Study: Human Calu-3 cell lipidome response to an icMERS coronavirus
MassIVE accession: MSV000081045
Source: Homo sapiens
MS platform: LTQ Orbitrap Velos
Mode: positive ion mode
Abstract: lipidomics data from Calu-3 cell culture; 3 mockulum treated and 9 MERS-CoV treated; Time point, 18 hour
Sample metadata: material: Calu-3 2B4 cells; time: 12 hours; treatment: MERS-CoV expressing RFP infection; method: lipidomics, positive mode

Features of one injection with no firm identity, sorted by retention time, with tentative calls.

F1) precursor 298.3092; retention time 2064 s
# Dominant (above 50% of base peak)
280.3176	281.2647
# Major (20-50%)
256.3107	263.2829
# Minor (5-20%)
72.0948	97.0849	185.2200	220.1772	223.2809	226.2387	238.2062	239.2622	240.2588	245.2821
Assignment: Ion formula probably C19H40NO+.

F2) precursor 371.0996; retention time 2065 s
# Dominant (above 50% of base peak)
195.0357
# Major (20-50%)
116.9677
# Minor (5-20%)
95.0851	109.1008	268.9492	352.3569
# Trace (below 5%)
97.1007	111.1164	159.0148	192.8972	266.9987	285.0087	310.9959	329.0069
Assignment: Fragments with one fitting formula: 109.1008 C8H13+, 95.0851 C7H11+.

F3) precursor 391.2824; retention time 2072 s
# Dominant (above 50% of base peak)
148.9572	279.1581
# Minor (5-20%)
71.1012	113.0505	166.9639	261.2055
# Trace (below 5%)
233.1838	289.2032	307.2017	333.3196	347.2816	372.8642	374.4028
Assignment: C24H39O4+; most likely C24H38O4 as [M+H]+. No structure assigned. Much of the strong signal is not assigned to this ion.

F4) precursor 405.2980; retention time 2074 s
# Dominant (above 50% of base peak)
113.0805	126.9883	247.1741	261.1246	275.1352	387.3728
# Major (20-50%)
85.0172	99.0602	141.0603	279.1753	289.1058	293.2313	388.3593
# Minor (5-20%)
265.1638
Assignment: Ion formula probably C25H41O4+. A better scan would help confirm this. Much of the strong signal is not assigned to this ion.

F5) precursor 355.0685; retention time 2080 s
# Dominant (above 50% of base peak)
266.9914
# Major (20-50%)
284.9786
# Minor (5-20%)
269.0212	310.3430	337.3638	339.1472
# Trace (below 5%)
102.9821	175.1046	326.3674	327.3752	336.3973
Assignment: Reads as siloxane background ion. A better scan would help confirm this. Confidence 0.93.

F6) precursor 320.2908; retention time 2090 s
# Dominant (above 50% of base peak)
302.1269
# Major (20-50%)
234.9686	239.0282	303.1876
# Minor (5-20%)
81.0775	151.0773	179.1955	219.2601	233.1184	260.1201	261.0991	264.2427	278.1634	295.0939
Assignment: Ion formula probably C19H39NNaO+. Another ion of the same compound would help confirm this. Much of the strong signal is not assigned to this ion.

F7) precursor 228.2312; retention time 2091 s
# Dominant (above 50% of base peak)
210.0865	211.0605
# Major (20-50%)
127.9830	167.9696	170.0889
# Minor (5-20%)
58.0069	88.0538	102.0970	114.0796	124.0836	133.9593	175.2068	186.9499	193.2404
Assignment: Ion formula probably C14H30NO+. Much of the strong signal is not assigned to this ion.

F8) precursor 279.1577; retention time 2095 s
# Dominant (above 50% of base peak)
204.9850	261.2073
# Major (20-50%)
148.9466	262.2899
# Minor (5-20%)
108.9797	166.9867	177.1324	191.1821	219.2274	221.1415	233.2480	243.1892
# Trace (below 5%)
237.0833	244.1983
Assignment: Composition C16H23O4+; not identified further. A better scan would help confirm this. Much of the strong signal is not assigned to this ion.

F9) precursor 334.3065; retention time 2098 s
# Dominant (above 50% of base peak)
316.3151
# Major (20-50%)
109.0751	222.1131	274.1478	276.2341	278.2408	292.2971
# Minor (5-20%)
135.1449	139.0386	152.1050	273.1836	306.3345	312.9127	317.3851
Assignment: Neutral losses: C2H2O to 292.2971.

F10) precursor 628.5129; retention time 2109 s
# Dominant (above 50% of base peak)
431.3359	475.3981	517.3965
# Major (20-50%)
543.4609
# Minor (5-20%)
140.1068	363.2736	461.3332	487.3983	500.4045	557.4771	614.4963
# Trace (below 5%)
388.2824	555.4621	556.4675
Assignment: Reads as inorganic or metal-containing ion. A better scan would help confirm this. Confidence 0.68.

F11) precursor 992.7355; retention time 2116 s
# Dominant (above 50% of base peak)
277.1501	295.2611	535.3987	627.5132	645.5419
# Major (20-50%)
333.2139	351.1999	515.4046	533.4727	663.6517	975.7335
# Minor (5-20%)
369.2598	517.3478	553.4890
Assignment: Ion formula probably C57H102NO12+. A better scan would help confirm this.

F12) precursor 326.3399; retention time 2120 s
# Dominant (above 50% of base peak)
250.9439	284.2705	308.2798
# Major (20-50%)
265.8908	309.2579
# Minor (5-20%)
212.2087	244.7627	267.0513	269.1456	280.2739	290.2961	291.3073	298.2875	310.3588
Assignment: Composition C21H44NO+; not identified further. A better scan would help confirm this.

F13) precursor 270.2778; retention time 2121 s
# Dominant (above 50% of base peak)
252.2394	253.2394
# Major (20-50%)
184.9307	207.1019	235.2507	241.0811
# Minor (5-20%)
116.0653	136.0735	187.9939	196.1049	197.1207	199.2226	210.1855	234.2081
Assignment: Ion formula probably C17H36NO+. Much of the strong signal is not assigned to this ion.

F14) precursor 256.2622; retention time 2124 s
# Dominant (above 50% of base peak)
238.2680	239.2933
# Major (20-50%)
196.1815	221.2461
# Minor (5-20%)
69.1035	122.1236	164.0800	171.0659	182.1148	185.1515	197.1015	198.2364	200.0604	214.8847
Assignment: Ion formula probably C16H34NO+. Much of the strong signal is not assigned to this ion.

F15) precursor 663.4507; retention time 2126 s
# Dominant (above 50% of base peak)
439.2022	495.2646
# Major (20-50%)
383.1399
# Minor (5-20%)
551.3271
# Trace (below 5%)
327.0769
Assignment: [M+H]+ of C42H63O4P; probably Tris(2,4-di-tert-butylphenyl)phosphate, CC(C)(C)c1ccc(OP(=O)(Oc2ccc(C(C)(C)C)cc2C(C)(C)C)Oc2ccc(C(C)(C)C)cc2C(C)(C)C)c(C(C)(C)C)c1 or a near isomer. Class: Organic phosphoric acids and derivatives. Confidence 0.83.
Structure candidates for C42H63O4P [M+H]+, most likely first: Tris(2,4-di-tert-butylphenyl)phosphate, CC(C)(C)c1ccc(OP(=O)(Oc2ccc(C(C)(C)C)cc2C(C)(C)C)Oc2ccc(C(C)(C)C)cc2C(C)(C)C)c(C(C)(C)C)c1 (0.43); tris(3,5-ditert-butylphenyl) phosphate, CC(C)(C)c1cc(OP(=O)(Oc2cc(C(C)(C)C)cc(C(C)(C)C)c2)Oc2cc(C(C)(C)C)cc(C(C)(C)C)c2)cc(C(C)(C)C)c1 (0.03); not listed (0.54)
Peak assignments: 383.1399 C22H24O4P+; 439.2022 C26H32O4P+; 495.2646 C30H40O4P+; 551.3271 C34H48O4P+

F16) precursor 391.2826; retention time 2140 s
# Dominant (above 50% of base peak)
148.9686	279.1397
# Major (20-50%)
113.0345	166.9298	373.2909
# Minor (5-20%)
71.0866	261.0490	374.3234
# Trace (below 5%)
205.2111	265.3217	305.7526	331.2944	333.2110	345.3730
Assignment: Ion formula probably C24H39O4+. A better scan would help confirm this. Much of the strong signal is not assigned to this ion.

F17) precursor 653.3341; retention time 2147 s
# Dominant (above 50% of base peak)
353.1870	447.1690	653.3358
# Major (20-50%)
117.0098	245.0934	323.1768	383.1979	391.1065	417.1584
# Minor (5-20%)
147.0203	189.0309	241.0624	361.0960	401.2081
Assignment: Ion formula probably C34H55O8P2+. Confidence 0.57.
Peak assignments: 147.0203 C5H8O3P+; 189.0309 C7H10O4P+; 241.0624 C11H14O4P+; 245.0934 C11H18O4P+; 323.1768 C18H28O3P+; 353.1870 C19H30O4P+; 361.0960 C15H23O6P2+; 383.1979 C20H32O5P+; 391.1065 C16H25O7P2+; 417.1584 C19H31O6P2+; 447.1690 C20H33O7P2+; 653.3358 C34H55O8P2+ precursor

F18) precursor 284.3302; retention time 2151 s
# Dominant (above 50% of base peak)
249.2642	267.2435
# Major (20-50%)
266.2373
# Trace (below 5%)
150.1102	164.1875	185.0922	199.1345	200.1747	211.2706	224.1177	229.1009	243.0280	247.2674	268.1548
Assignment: Ion formula probably C19H42N+. A better scan would help confirm this. Much of the strong signal is not assigned to this ion.

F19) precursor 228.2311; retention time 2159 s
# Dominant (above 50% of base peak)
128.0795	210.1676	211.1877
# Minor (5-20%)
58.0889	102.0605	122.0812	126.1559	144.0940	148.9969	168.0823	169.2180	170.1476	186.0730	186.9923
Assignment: Ion formula probably C14H30NO+. A better scan would help confirm this. Much of the strong signal is not assigned to this ion.

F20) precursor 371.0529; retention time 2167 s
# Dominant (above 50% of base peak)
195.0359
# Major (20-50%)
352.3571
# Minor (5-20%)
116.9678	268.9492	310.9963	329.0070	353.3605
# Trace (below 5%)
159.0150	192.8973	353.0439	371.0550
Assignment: Reads as metal adduct ion. Confidence 0.78.

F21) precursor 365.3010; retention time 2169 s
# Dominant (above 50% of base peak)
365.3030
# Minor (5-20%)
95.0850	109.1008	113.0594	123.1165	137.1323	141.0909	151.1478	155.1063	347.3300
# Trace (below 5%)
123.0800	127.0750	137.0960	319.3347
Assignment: Ion formula probably C21H42NaO3+. Another ion of the same compound would help confirm this. Confidence 0.62.
Peak assignments: 95.0850 C7H11+; 109.1008 C8H13+; 113.0594 C6H9O2+; 123.0800 C8H11O+; 123.1165 C9H15+; 127.0750 C7H11O2+; 137.0960 C9H13O+; 137.1323 C10H17+; 141.0909 C8H13O2+; 151.1478 C11H19+; 155.1063 C9H15O2+; 365.3030 C21H42NaO3+ precursor

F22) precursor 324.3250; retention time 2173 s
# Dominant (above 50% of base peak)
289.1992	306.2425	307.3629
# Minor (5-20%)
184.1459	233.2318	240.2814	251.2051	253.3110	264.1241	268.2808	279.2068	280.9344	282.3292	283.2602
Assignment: Composition C21H42NO+; not identified further. A better scan would help confirm this. Much of the strong signal is not assigned to this ion.

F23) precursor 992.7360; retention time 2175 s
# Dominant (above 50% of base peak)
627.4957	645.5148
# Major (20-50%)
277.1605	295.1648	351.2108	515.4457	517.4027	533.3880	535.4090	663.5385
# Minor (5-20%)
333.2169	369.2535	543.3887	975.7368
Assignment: Ion formula probably C57H102NO12+. A better scan would help confirm this. Confidence 0.72.
Peak assignments: 351.2108 C27H27+; 515.4457 C34H59O3+; 517.4027 C36H53O2+; 627.4957 C40H67O5+; 663.5385 C37H75O9+; 975.7368 C57H101NO11+•

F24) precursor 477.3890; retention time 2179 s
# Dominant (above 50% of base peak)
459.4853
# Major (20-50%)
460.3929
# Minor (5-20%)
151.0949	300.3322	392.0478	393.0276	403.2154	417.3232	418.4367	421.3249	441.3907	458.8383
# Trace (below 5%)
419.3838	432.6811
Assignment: Ion formula probably C28H54NaO4+. Another ion of the same compound would help confirm this.

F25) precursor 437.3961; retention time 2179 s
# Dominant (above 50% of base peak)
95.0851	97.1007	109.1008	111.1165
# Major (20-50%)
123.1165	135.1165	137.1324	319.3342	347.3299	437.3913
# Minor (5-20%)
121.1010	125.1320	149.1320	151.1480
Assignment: Ion formula probably C28H53O3+. Confidence 0.72.
Peak assignments: 95.0851 C7H11+; 97.1007 C7H13+; 109.1008 C8H13+; 111.1165 C8H15+; 121.1010 C9H13+; 123.1165 C9H15+; 125.1320 C9H17+; 135.1165 C10H15+; 137.1324 C10H17+; 149.1320 C11H17+; 151.1480 C11H19+; 347.3299 C24H43O+

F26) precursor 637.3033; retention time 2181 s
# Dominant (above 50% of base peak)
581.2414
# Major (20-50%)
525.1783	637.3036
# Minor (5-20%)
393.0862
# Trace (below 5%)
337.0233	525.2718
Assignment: Tentatively CC(C)(C)c1ccc(OP2(=O)OCC3(CO2)COP(=O)(Oc2ccc(C(C)(C)C)cc2C(C)(C)C)OC3)c(C(C)(C)C)c1 (C33H50O8P2, [M+H]+). A better scan would help confirm this. Confidence 0.55.
Structure candidates for C33H50O8P2 [M+H]+, most likely first: CC(C)(C)c1ccc(OP2(=O)OCC3(CO2)COP(=O)(Oc2ccc(C(C)(C)C)cc2C(C)(C)C)OC3)c(C(C)(C)C)c1 (0.55); not listed (0.45)
Peak assignments: 393.0862 C15H23O8P2+; 525.1783 C25H35O8P2+; 581.2414 C29H43O8P2+; 637.3036 C33H51O8P2+ precursor

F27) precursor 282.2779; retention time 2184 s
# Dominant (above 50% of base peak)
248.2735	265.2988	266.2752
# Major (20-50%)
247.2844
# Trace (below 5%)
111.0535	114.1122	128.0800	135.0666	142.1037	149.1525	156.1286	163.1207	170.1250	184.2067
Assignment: Ion formula probably C18H36NO+. Much of the strong signal is not assigned to this ion.

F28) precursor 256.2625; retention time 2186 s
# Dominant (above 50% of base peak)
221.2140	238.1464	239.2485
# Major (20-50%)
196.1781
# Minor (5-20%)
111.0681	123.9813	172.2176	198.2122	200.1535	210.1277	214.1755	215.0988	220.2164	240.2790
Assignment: Ion formula probably C16H34NO+. A better scan would help confirm this. Much of the strong signal is not assigned to this ion.

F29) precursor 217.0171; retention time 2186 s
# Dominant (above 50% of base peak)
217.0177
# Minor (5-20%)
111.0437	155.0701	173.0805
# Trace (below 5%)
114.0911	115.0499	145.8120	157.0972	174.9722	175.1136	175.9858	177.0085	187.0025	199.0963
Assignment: Fragments with one fitting formula: 111.0437 C6H7O2+.
